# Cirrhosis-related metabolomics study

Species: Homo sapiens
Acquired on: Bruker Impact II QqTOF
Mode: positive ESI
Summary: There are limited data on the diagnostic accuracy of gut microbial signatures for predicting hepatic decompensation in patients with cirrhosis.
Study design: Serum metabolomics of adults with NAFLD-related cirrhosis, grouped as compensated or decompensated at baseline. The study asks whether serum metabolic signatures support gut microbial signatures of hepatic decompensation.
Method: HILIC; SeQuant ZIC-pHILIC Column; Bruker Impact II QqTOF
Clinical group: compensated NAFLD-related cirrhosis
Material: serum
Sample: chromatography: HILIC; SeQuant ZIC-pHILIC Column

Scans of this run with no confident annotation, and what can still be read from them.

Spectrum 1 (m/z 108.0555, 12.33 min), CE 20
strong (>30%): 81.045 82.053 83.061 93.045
Losses from the precursor: HCN to 81.045. The ion is C5H6N3+. This scan alone may not settle the call. Confidence 0.97.

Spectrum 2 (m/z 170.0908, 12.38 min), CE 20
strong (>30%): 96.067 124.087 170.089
Losses from the precursor: CH2O2 to 124.087. Likely formula C7H11N3O2 ([M+H]+, ion C7H12N3O2+). Likely class: Carboxylic acids and derivatives. This scan alone may not settle the call. Confidence 0.92.
Chance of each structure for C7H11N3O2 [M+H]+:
- 0.44 1-Methyl-L-histidine, Cn1cnc(CC(N)C(=O)O)c1
- 0.18 3-methylhistidine, Cn1cncc1CC(N)C(=O)O
- 0.38 other

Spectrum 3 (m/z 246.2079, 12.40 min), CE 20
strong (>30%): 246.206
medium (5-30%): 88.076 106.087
The ion is C13H28NO3+. This scan alone may not settle the call. Confidence 0.96.

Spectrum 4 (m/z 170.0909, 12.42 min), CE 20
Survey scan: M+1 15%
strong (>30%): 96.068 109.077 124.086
Losses from the precursor: CH2O2 to 124.086. Likely formula C7H11N3O2 ([M+H]+, ion C7H12N3O2+). Likely class: Carboxylic acids and derivatives. This scan alone may not settle the call. Confidence 0.93.
Chance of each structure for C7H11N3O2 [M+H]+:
- 0.36 1-Methyl-L-histidine, Cn1cnc(CC(N)C(=O)O)c1
- 0.26 3-methylhistidine, Cn1cncc1CC(N)C(=O)O
- 0.38 other

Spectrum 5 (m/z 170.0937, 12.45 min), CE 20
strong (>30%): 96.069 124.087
Likely formula C7H11N3O2 ([M+H]+, ion C7H12N3O2+). Likely class: Carboxylic acids and derivatives. Confidence 0.98.
Chance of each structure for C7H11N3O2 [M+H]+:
- 0.28 1-Methyl-L-histidine, Cn1cnc(CC(N)C(=O)O)c1
- 0.20 3-methylhistidine, Cn1cncc1CC(N)C(=O)O
- 0.52 other

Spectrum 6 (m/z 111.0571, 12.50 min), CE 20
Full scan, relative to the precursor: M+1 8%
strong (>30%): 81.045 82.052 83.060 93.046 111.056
Losses from the precursor: H2O to 93.046. Likely formula C5H6N2O ([M+H]+, ion C5H7N2O+). Confidence 0.88.
Chance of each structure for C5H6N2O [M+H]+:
- 0.48 Imidazole-4-acetaldehyde, O=CCc1c[nH]cn1
- 0.52 other

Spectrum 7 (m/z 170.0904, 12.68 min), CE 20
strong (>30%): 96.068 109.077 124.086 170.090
Losses from the precursor: CH2O2 to 124.086. Likely formula C7H11N3O2 ([M+H]+, ion C7H12N3O2+). This scan alone may not settle the call. Confidence 0.93.
Chance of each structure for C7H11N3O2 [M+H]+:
- 0.36 1-Methyl-L-histidine, Cn1cnc(CC(N)C(=O)O)c1
- 0.26 3-methylhistidine, Cn1cncc1CC(N)C(=O)O
- 0.38 other

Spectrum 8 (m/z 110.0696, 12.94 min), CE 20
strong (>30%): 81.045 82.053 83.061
Main product ions: 83.061 C4H7N2+, 81.045 C4H5N2+. Likely formula C5H7N3 ([M+H]+, ion C5H8N3+). Confidence 0.87.

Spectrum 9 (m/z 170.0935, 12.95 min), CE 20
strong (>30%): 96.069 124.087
Likely formula C7H11N3O2 ([M+H]+, ion C7H12N3O2+). This scan alone may not settle the call. Confidence 0.92.
Chance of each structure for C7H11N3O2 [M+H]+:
- 0.44 1-Methyl-L-histidine, Cn1cnc(CC(N)C(=O)O)c1
- 0.18 3-methylhistidine, Cn1cncc1CC(N)C(=O)O
- 0.38 other

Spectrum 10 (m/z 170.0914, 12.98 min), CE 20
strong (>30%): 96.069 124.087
Losses from the precursor: CH2O2 to 124.087. Likely formula C7H11N3O2 ([M+H]+, ion C7H12N3O2+). Likely class: Carboxylic acids and derivatives. Confidence 0.98.
Chance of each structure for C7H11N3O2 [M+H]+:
- 0.28 1-Methyl-L-histidine, Cn1cnc(CC(N)C(=O)O)c1
- 0.20 3-methylhistidine, Cn1cncc1CC(N)C(=O)O
- 0.52 other

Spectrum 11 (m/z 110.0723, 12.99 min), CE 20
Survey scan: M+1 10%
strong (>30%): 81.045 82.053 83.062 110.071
Losses from the precursor: HCN to 83.062. Fragment formulas: 83.062 C4H7N2+, 81.045 C4H5N2+. Likely formula C5H7N3 ([M+H]+, ion C5H8N3+). Confidence 0.85.

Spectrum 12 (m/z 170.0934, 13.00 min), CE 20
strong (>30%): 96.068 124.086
Likely formula C7H11N3O2 ([M+H]+, ion C7H12N3O2+). Likely class: Carboxylic acids and derivatives. Confidence 0.98.
Chance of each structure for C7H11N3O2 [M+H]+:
- 0.28 1-Methyl-L-histidine, Cn1cnc(CC(N)C(=O)O)c1
- 0.20 3-methylhistidine, Cn1cncc1CC(N)C(=O)O
- 0.52 other

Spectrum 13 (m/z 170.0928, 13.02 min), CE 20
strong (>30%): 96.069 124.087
Losses from the precursor: CH2O2 to 124.087. Likely formula C7H11N3O2 ([M+H]+, ion C7H12N3O2+). Likely class: Carboxylic acids and derivatives. This scan alone may not settle the call. Confidence 0.92.
Chance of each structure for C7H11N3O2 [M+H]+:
- 0.44 1-Methyl-L-histidine, Cn1cnc(CC(N)C(=O)O)c1
- 0.18 3-methylhistidine, Cn1cncc1CC(N)C(=O)O
- 0.38 other

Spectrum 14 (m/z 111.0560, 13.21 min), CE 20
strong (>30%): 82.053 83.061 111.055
Losses from the precursor: CO to 83.061. [M+H]+ of C5H6N2O, probably Imidazole-4-acetaldehyde, O=CCc1c[nH]cn1. Likely class: Azoles. Confidence 0.74.
Chance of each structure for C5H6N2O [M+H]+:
- 0.74 Imidazole-4-acetaldehyde, O=CCc1c[nH]cn1
- 0.26 other

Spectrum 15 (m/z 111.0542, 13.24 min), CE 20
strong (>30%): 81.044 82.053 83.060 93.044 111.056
Losses from the precursor: H2O to 93.044, CO to 83.060, CH2O to 81.044. [M+H]+ of C5H6N2O, probably Imidazole-4-acetaldehyde, O=CCc1c[nH]cn1. Likely class: Azoles. This scan alone may not settle the call. Confidence 0.78.
Chance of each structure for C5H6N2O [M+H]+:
- 0.78 Imidazole-4-acetaldehyde, O=CCc1c[nH]cn1
- 0.22 other

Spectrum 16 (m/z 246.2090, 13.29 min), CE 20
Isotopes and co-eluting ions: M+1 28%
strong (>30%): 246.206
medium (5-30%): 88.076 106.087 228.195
Peaks explained: 228.195 C13H26NO2+, 106.087 C4H12NO2+, 88.076 C4H10NO+. Likely formula C13H27NO3 ([M+H]+, ion C13H28NO3+). Confidence 0.75.

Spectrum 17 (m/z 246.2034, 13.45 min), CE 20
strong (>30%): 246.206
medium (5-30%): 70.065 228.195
Losses from the precursor: H2O to 228.195. Fragment formulas: 228.195 C13H26NO2+, 70.065 C4H8N+. Likely formula C13H27NO3 ([M+H]+, ion C13H28NO3+). Confidence 0.80.

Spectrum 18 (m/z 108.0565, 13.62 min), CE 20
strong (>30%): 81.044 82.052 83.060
The ion is C5H6N3+. Confidence 0.99.

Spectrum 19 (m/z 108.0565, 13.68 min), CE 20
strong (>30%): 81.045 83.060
Losses from the precursor: HCN to 81.045. The ion is C5H6N3+. This scan alone may not settle the call. Much of the strong signal is not assigned to this ion.

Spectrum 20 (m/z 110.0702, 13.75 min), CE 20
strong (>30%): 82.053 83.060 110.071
Losses from the precursor: HCN to 83.060. Likely formula C5H7N3 ([M+H]+, ion C5H8N3+). This scan alone may not settle the call. Confidence 0.91.

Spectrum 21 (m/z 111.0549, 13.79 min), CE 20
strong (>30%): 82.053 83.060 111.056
Losses from the precursor: CO to 83.060. [M+H]+ of C5H6N2O, probably Imidazole-4-acetaldehyde, O=CCc1c[nH]cn1. Likely class: Azoles. Confidence 0.82.
Chance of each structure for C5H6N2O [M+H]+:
- 0.82 Imidazole-4-acetaldehyde, O=CCc1c[nH]cn1
- 0.18 other

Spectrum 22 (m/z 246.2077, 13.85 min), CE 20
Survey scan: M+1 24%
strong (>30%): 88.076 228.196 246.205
Losses from the precursor: H2O to 228.196. Likely formula C13H27NO3 ([M+H]+, ion C13H28NO3+). This scan alone may not settle the call. Confidence 0.82.
